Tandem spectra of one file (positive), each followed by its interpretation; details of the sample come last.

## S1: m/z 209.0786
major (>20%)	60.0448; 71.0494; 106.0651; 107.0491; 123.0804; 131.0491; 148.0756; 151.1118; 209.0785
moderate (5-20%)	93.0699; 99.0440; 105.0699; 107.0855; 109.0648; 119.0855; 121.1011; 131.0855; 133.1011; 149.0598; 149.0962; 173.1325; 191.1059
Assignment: Likely formula C9H14O4 ([M+Na]+, ion C9H14NaO4+). Another ion of the same compound would help confirm this. It comes off at 2.0 min.

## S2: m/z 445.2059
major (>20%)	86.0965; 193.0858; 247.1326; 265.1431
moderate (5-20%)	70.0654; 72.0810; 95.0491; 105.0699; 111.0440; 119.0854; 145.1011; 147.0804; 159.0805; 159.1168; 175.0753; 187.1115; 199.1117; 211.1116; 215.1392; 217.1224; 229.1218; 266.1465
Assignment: Mass differences fit C6H12O6 to 265.1431. By mass alone: 159.1168 C12H15+, 145.1011 C11H13+, 86.0965 C5H12N+, 72.0810 C4H10N+, 70.0654 C4H8N+. Commonly read as 86.0965 (leucine or isoleucine immonium), though other structures fit. It comes off at 2.1 min.

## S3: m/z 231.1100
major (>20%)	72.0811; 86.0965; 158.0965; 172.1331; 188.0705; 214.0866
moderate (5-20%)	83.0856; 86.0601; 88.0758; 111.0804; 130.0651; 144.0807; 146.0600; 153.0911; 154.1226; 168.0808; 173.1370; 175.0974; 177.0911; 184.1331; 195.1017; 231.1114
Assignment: By mass alone: 88.0758 C4H10NO+, 86.0965 C5H12N+, 86.0601 C4H8NO+, 83.0856 C6H11+, 72.0811 C4H10N+. Commonly read as 86.0965 (leucine or isoleucine immonium), though other structures fit. It comes off at 2.1 min.

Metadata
Sample origin: Homo sapiens
MS platform: Q Exactive
Clinical group: healthy
Method: C18 positive ESI, Q Exactive
Extract: ethanol-water (9:1)
Material: feces
Project: Amerindians UrbanizationGradient
